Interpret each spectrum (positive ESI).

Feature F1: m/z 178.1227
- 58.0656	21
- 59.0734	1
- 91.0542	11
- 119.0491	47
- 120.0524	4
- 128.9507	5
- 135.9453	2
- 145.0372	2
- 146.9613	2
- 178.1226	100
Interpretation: [M]+ of C11H16NO, probably trimethyl(phenacyl)azanium, C[N+](C)(C)CC(=O)c1ccccc1. It comes off at 1.6 min.
Structure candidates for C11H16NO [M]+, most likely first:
  trimethyl(phenacyl)azanium, C[N+](C)(C)CC(=O)c1ccccc1 76%
  something else 24%
Annotated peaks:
  178.1226: precursor
  119.0491: C8H7O+ (piece *CC(=O)c1ccccc1)
  91.0542: C7H7+ (C4H9NO lost)
  58.0656: C3H8N+ dimethyliminium

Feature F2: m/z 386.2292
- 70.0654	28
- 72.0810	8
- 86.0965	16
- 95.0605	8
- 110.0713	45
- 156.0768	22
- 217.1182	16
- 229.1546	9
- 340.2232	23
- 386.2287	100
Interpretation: Best ion formula, uncertain: C18H32N3O6+. It comes off at 1.6 min.
Annotated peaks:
  386.2287: precursor
  340.2232: C17H30N3O4+ (CH2O2 lost)
  229.1546: C11H21N2O3+
  217.1182: C9H17N2O4+
  156.0768: C6H10N3O2+
  110.0713: C5H8N3+
  95.0605: C5H7N2+
  86.0965: C5H12N+
  72.0810: C4H10N+
  70.0654: C4H8N+

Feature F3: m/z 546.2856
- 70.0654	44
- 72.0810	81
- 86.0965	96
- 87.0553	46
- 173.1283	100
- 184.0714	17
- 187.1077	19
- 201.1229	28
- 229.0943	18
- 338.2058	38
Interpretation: By mass alone: 87.0553 C3H7N2O+, 86.0965 C5H12N+, 72.0810 C4H10N+, 70.0654 C4H8N+. It comes off at 1.6 min.

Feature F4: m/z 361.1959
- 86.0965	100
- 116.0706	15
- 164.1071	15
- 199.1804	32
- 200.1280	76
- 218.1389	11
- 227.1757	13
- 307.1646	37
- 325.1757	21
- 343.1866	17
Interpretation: Likely formula C16H28N2O7 ([M+H]+, ion C16H29N2O7+). Class: Carboxylic acids and derivatives. It comes off at 1.6 min.
Annotated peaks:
  343.1866: C16H27N2O6+ (H2O lost)
  325.1757: C16H25N2O5+ (2 H2O lost)
  307.1646: C16H23N2O4+ (3 H2O lost)
  227.1757: C12H23N2O2+
  218.1389: C10H20NO4+
  200.1280: C10H18NO3+
  199.1804: C11H23N2O+
  164.1071: C10H14NO+
  116.0706: C5H10NO2+
  86.0965: C5H12N+

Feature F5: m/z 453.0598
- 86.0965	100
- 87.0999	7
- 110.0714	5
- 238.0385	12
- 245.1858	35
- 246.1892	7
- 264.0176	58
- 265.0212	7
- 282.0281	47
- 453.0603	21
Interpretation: Formula candidates: C18H17N2O10S+ 0.20. By mass alone: 86.0965 C5H12N+. It comes off at 1.6 min.

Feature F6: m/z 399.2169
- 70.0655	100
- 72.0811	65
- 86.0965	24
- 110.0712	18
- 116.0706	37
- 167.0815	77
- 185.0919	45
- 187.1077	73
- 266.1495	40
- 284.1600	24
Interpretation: By mass alone: 116.0706 C5H10NO2+, 86.0965 C5H12N+, 72.0811 C4H10N+, 70.0655 C4H8N+. It comes off at 1.6 min.

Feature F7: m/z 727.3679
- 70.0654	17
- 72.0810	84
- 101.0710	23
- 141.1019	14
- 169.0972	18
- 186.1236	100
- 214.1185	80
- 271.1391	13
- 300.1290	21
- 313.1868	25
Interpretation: Best ion formula, uncertain: C30H51N10O11+. It comes off at 1.6 min.
Annotated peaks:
  214.1185: C9H16N3O3+
  186.1236: C8H16N3O2+
  169.0972: C8H13N2O2+
  141.1019: C7H13N2O+
  101.0710: C4H9N2O+
  72.0810: C4H10N+
  70.0654: C4H8N+

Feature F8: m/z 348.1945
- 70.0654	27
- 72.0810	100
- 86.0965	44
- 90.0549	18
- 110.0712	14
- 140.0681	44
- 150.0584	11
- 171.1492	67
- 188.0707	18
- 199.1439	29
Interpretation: [M+H]+ of C15H29N3O4S; a weak lead is Val-Val-Met, CSCCC(NC(=O)C(NC(=O)C(N)C(C)C)C(C)C)C(=O)O or something close to it. It comes off at 1.6 min.
Structure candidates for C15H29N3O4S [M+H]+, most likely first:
  Val-Val-Met, CSCCC(NC(=O)C(NC(=O)C(N)C(C)C)C(C)C)C(=O)O 51%
  something else 49%
Annotated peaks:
  199.1439: C10H19N2O2+
  188.0707: C11H10NO2+
  171.1492: C9H19N2O+
  150.0584: C5H12NO2S+
  110.0712: C5H8N3+
  90.0549: C3H8NO2+
  86.0965: C5H12N+
  72.0810: C4H10N+
  70.0654: C4H8N+

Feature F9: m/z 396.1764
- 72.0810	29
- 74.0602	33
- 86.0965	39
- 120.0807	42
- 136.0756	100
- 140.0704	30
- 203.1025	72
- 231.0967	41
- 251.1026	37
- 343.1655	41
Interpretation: Likely formula C18H25N3O7 ([M+H]+, ion C18H26N3O7+). This scan alone may not settle the call. It comes off at 1.6 min.
Structure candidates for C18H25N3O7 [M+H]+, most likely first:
  Glu-Thr-Phe, CC(O)C(NC(=O)C(N)CCC(=O)O)C(=O)NC(Cc1ccccc1)C(=O)O 39%
  Thr-Glu-Phe, CC(O)C(N)C(=O)NC(CCC(=O)O)C(=O)NC(Cc1ccccc1)C(=O)O 3%
  something else 58%
Annotated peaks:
  251.1026: C12H15N2O4+
  231.0967: C9H15N2O5+
  203.1025: C8H15N2O4+
  140.0704: C7H10NO2+
  136.0756: C8H10NO+
  86.0965: C5H12N+
  74.0602: C3H8NO+
  72.0810: C4H10N+

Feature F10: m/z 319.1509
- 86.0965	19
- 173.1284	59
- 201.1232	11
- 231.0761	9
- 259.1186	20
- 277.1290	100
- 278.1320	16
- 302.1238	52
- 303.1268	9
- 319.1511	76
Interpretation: Best ion formula, uncertain: C14H19N6O3+. This scan alone may not settle the call. It comes off at 1.6 min.
Annotated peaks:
  319.1511: precursor
  302.1238: C14H16N5O3+ (NH3 lost)
  277.1290: C13H17N4O3+ (CH2N2 lost)
  259.1186: C13H15N4O2+ (CH4N2O lost)
  231.0761: C12H11N2O3+ (C2H8N4 lost)
  86.0965: C5H12N+

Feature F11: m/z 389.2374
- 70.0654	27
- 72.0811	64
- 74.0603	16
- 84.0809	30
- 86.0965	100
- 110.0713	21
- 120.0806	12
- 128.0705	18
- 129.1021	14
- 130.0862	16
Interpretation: Likely formula C17H32N4O6 ([M+H]+, ion C17H33N4O6+). This scan alone may not settle the call. It comes off at 1.6 min.
Annotated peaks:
  130.0862: C6H12NO2+
  129.1021: C6H13N2O+
  128.0705: C6H10NO2+
  110.0713: C5H8N3+
  86.0965: C5H12N+
  84.0809: C5H10N+
  74.0603: C3H8NO+
  72.0811: C4H10N+
  70.0654: C4H8N+

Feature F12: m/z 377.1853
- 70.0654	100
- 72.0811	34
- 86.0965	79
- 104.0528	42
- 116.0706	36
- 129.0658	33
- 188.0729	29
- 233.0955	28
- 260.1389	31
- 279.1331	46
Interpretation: Likely formula C15H28N4O5S ([M+H]+, ion C15H29N4O5S+). This scan alone may not settle the call. It comes off at 1.7 min.
Annotated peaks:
  279.1331: C14H19N2O4+ (CH10N2OS lost)
  260.1389: C14H18N3O2+
  233.0955: C9H17N2O3S+
  129.0658: C5H9N2O2+
  116.0706: C5H10NO2+
  104.0528: C4H10NS+
  86.0965: C5H12N+
  72.0811: C4H10N+
  70.0654: C4H8N+

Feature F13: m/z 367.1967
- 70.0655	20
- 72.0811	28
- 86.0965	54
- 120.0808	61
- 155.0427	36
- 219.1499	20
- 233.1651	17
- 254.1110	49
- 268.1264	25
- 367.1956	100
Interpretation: Likely formula C15H28N4O5 ([M+Na]+, ion C15H28N4NaO5+). It comes off at 1.7 min.
Annotated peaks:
  367.1956: precursor
  268.1264: C10H19N3NaO4+ (C5H9NO lost)
  254.1110: C9H17N3NaO4+
  233.1651: C14H21N2O+
  219.1499: C13H19N2O+
  155.0427: C4H8N2NaO3+
  86.0965: C5H12N+
  72.0811: C4H10N+
  70.0655: C4H8N+

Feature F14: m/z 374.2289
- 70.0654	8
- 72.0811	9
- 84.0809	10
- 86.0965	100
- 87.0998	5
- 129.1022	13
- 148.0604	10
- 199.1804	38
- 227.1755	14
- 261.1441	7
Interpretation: [M+H]+ of C17H31N3O6; a weak lead is Ile-Ile-Glu, CCC(C)C(N)C(=O)NC(C(=O)NC(CCC(=O)O)C(=O)O)C(C)CC or something close to it. It comes off at 1.7 min.
Structure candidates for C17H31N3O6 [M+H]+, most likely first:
  Ile-Ile-Glu, CCC(C)C(N)C(=O)NC(C(=O)NC(CCC(=O)O)C(=O)O)C(C)CC 16%
  Leu-Leu-Glu, CC(C)CC(N)C(=O)NC(CC(C)C)C(=O)NC(CCC(=O)O)C(=O)O 10%
  Ile-Leu-Glu, CCC(C)C(N)C(=O)NC(CC(C)C)C(=O)NC(CCC(=O)O)C(=O)O 7%
  Leu-Ile-Glu, CCC(C)C(NC(=O)C(N)CC(C)C)C(=O)NC(CCC(=O)O)C(=O)O 5%
  something else 62%
Annotated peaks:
  261.1441: C11H21N2O5+
  227.1755: C12H23N2O2+
  199.1804: C11H23N2O+
  148.0604: C5H10NO4+
  129.1022: C6H13N2O+
  86.0965: C5H12N+
  84.0809: C5H10N+
  72.0811: C4H10N+
  70.0654: C4H8N+

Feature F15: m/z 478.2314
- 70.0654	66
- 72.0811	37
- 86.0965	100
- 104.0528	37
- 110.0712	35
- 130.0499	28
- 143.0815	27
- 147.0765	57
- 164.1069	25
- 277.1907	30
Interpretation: Likely formula C19H35N5O7S ([M+H]+, ion C19H36N5O7S+). This scan alone may not settle the call. It comes off at 1.7 min.
Annotated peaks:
  277.1907: C16H25N2O2+
  164.1069: C10H14NO+
  147.0765: C5H11N2O3+
  143.0815: C6H11N2O2+
  130.0499: C5H8NO3+
  110.0712: C5H8N3+
  104.0528: C4H10NS+
  86.0965: C5H12N+
  72.0811: C4H10N+
  70.0654: C4H8N+

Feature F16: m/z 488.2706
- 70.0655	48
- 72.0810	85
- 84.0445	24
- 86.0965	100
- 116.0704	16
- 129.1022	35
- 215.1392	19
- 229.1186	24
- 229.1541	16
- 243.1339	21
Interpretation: Best ion formula, uncertain: C21H38N5O8+. It comes off at 1.7 min.
Annotated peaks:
  243.1339: C11H19N2O4+
  229.1541: C11H21N2O3+
  229.1186: C10H17N2O4+
  215.1392: C10H19N2O3+
  129.1022: C6H13N2O+
  116.0704: C5H10NO2+
  86.0965: C5H12N+
  84.0445: C4H6NO+
  72.0810: C4H10N+
  70.0655: C4H8N+

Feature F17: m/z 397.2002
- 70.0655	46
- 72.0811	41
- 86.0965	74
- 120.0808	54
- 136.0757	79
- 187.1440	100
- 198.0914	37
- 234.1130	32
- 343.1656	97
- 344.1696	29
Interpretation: Best ion formula, uncertain: C19H29N2O7+. This scan alone may not settle the call. It comes off at 1.7 min.
Annotated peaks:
  343.1656: C19H23N2O4+ (3 H2O lost)
  234.1130: C13H16NO3+
  198.0914: C13H12NO+
  187.1440: C9H19N2O2+
  136.0757: C8H10NO+
  86.0965: C5H12N+
  72.0811: C4H10N+
  70.0655: C4H8N+

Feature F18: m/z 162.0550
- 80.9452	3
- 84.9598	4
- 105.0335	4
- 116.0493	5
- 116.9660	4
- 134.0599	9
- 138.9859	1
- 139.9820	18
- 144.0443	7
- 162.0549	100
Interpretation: Likely formula C9H7NO2 ([M+H]+, ion C9H8NO2+). It comes off at 1.7 min.

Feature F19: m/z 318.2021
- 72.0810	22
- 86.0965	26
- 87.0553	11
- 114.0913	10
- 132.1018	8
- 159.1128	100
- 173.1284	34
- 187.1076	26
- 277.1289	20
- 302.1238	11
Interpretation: [M+H]+ of C14H27N3O5; a weak lead is Ser-Val-Leu, CC(C)CC(NC(=O)C(NC(=O)C(N)CO)C(C)C)C(=O)O or something close to it. Class: Carboxylic acids and derivatives. It comes off at 1.7 min.
Structure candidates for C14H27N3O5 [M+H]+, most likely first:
  Ser-Val-Ile, CCC(C)C(NC(=O)C(NC(=O)C(N)CO)C(C)C)C(=O)O 20%
  Ser-Val-Leu, CC(C)CC(NC(=O)C(NC(=O)C(N)CO)C(C)C)C(=O)O 15%
  Ser-Leu-Val, CC(C)CC(NC(=O)C(N)CO)C(=O)NC(C(=O)O)C(C)C 7%
  something else 58%
Annotated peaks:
  187.1076: C8H15N2O3+
  173.1284: C8H17N2O2+
  159.1128: C7H15N2O2+
  132.1018: C6H14NO2+
  114.0913: C6H12NO+
  87.0553: C3H7N2O+
  86.0965: C5H12N+
  72.0810: C4H10N+

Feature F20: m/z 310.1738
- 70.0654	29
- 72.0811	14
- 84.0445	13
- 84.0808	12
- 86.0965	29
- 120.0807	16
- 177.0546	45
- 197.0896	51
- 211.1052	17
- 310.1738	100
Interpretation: Likely formula C13H25N3O4 ([M+Na]+, ion C13H25N3NaO4+). It comes off at 1.7 min.
Annotated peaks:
  310.1738: precursor
  211.1052: C8H16N2NaO3+ (C5H9NO lost)
  197.0896: C7H14N2NaO3+
  86.0965: C5H12N+
  84.0808: C5H10N+
  84.0445: C4H6NO+
  72.0811: C4H10N+
  70.0654: C4H8N+

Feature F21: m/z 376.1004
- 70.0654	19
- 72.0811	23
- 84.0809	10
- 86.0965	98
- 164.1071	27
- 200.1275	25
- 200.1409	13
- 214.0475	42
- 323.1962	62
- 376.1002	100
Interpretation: Precursor loses C6H10O5 to 214.0475. By mass alone: 86.0965 C5H12N+, 84.0809 C5H10N+, 72.0811 C4H10N+, 70.0654 C4H8N+. It comes off at 1.7 min.

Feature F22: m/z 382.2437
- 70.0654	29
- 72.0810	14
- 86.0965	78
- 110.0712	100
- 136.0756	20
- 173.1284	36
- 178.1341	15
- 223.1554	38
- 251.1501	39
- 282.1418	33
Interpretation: [M+H]+ of C18H31N5O4; a weak lead is CCC(C)C(NC(=O)C(Cc1cnc[nH]1)NC(=O)C(N)CC(C)C)C(=O)O or something close to it. Class: Polypeptides. It comes off at 1.7 min.
Annotated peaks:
  251.1501: C12H19N4O2+
  223.1554: C11H19N4O+
  178.1341: C10H16N3+
  173.1284: C8H17N2O2+
  136.0756: C8H10NO+
  110.0712: C5H8N3+
  86.0965: C5H12N+
  72.0810: C4H10N+
  70.0654: C4H8N+

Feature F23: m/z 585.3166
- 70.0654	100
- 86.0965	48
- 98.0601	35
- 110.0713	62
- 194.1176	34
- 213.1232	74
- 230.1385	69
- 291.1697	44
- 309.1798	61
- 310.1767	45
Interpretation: Best ion formula, uncertain: C27H45N4O10+. This scan alone may not settle the call. It comes off at 1.7 min.
Annotated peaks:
  310.1767: C15H24N3O4+
  309.1798: C16H25N2O4+
  291.1697: C16H23N2O3+
  230.1385: C11H20NO4+
  213.1232: C10H17N2O3+
  194.1176: C11H16NO2+
  110.0713: C5H8N3+
  98.0601: C5H8NO+
  86.0965: C5H12N+
  70.0654: C4H8N+

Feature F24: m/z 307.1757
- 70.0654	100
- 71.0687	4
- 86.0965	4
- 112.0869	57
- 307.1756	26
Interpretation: Formula candidates: C15H23N4O3+ 0.22. By mass alone: 70.0654 C4H8N+. It comes off at 1.7 min.

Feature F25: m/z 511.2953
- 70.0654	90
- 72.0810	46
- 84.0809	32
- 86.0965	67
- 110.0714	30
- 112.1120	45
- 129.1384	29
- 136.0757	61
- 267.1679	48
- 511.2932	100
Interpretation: Likely formula C28H38N4O5 ([M+H]+, ion C28H39N4O5+). This scan alone may not settle the call. It comes off at 1.7 min.
Structure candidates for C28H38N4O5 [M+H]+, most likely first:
  NCCCNCCCCNCCCN(C(=O)C=Cc1ccc(O)cc1)C(=O)C=Cc1ccc(O)c(O)c1 17%
  O=C1CC(c2ccc(O)cc2)NCCCNCCCCN(C(=O)C=Cc2ccc(O)c(O)c2)CCCN1 (in silico) 4%
  something else 79%
Annotated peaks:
  511.2932: precursor
  267.1679: C9H23N4O5+
  136.0757: C8H10NO+
  129.1384: C7H17N2+
  112.1120: C7H14N+
  110.0714: C5H8N3+
  86.0965: C5H12N+
  84.0809: C5H10N+
  72.0810: C4H10N+
  70.0654: C4H8N+

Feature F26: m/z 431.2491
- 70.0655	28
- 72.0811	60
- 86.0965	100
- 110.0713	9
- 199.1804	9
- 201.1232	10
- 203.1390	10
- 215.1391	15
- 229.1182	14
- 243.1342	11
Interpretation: [M+H]+ of C19H34N4O7; a weak lead is CCC(C)C(N)C(=O)NC(C)C(=O)NC(C(=O)NC(CCC(=O)O)C(=O)O)C(C)C or something close to it. It comes off at 1.8 min.
Annotated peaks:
  243.1342: C11H19N2O4+
  229.1182: C10H17N2O4+
  215.1391: C10H19N2O3+
  203.1390: C9H19N2O3+
  201.1232: C9H17N2O3+
  199.1804: C11H23N2O+
  110.0713: C5H8N3+
  86.0965: C5H12N+
  72.0811: C4H10N+
  70.0655: C4H8N+

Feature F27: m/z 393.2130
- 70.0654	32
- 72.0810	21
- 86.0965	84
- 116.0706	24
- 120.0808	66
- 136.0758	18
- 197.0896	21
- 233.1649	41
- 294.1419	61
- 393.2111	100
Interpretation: Likely formula C17H30N4O5 ([M+Na]+, ion C17H30N4NaO5+). It comes off at 1.8 min.
Annotated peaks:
  393.2111: precursor
  294.1419: C12H21N3NaO4+ (C5H9NO lost)
  233.1649: C14H21N2O+
  197.0896: C7H14N2NaO3+
  136.0758: C8H10NO+
  116.0706: C5H10NO2+
  86.0965: C5H12N+
  72.0810: C4H10N+
  70.0654: C4H8N+

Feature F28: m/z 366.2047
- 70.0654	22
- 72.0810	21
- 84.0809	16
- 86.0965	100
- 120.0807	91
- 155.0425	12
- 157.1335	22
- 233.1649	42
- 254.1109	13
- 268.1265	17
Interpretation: Likely formula C18H27N3O5 ([M+H]+, ion C18H28N3O5+). This scan alone may not settle the call. It comes off at 1.8 min.
Annotated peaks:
  233.1649: C14H21N2O+
  157.1335: C8H17N2O+
  86.0965: C5H12N+
  84.0809: C5H10N+
  72.0810: C4H10N+
  70.0654: C4H8N+

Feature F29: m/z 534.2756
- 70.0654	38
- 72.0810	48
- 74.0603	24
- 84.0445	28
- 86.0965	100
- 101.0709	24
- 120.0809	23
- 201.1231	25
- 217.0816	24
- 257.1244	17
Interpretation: Likely formula C22H39N5O10 ([M+H]+, ion C22H40N5O10+). It comes off at 1.8 min.
Annotated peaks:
  217.0816: C8H13N2O5+
  201.1231: C9H17N2O3+
  101.0709: C4H9N2O+
  86.0965: C5H12N+
  84.0445: C4H6NO+
  74.0603: C3H8NO+
  72.0810: C4H10N+
  70.0654: C4H8N+

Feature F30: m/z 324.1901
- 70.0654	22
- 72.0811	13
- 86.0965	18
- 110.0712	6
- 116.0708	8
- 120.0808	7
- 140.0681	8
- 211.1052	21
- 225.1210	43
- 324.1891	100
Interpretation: Likely formula C14H27N3O4 ([M+Na]+, ion C14H27N3NaO4+). It comes off at 1.8 min.
Annotated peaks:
  324.1891: precursor
  225.1210: C9H18N2NaO3+ (C5H9NO lost)
  211.1052: C8H16N2NaO3+
  140.0681: C5H11NNaO2+
  116.0708: C5H10NO2+
  110.0712: C5H8N3+
  86.0965: C5H12N+
  72.0811: C4H10N+
  70.0654: C4H8N+

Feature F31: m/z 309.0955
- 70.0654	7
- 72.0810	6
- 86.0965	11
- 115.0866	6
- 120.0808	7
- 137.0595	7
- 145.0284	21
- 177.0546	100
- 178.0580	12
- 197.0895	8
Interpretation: Precursor loses C5H8O4 to 177.0546. By mass alone: 115.0866 C5H11N2O+, 86.0965 C5H12N+, 72.0810 C4H10N+, 70.0654 C4H8N+. It comes off at 1.8 min.

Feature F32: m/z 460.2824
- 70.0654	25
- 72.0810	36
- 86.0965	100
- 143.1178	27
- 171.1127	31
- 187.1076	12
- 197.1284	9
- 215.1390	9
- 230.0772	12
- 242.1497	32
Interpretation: By mass alone: 86.0965 C5H12N+, 72.0810 C4H10N+, 70.0654 C4H8N+. It comes off at 1.8 min.

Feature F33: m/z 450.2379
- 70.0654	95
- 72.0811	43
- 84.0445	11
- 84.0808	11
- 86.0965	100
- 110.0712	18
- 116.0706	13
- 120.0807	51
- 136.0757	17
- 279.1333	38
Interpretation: Formula candidates: C26H32N3O4+ 0.34. By mass alone: 116.0706 C5H10NO2+, 86.0965 C5H12N+, 84.0808 C5H10N+, 84.0445 C4H6NO+, 72.0811 C4H10N+, 70.0654 C4H8N+. It comes off at 1.9 min.

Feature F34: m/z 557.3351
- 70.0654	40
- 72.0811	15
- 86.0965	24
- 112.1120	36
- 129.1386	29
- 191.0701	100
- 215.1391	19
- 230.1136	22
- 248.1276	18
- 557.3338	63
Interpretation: Likely formula C30H44N4O6 ([M+H]+, ion C30H45N4O6+). It comes off at 1.9 min.
Annotated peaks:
  557.3338: precursor
  248.1276: C14H18NO3+
  230.1136: C9H16N3O4+
  215.1391: C10H19N2O3+
  191.0701: C11H11O3+
  129.1386: C7H17N2+
  112.1120: C7H14N+
  86.0965: C5H12N+
  72.0811: C4H10N+
  70.0654: C4H8N+

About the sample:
Sample origin: Mus musculus
Instrument: Q Exactive
Study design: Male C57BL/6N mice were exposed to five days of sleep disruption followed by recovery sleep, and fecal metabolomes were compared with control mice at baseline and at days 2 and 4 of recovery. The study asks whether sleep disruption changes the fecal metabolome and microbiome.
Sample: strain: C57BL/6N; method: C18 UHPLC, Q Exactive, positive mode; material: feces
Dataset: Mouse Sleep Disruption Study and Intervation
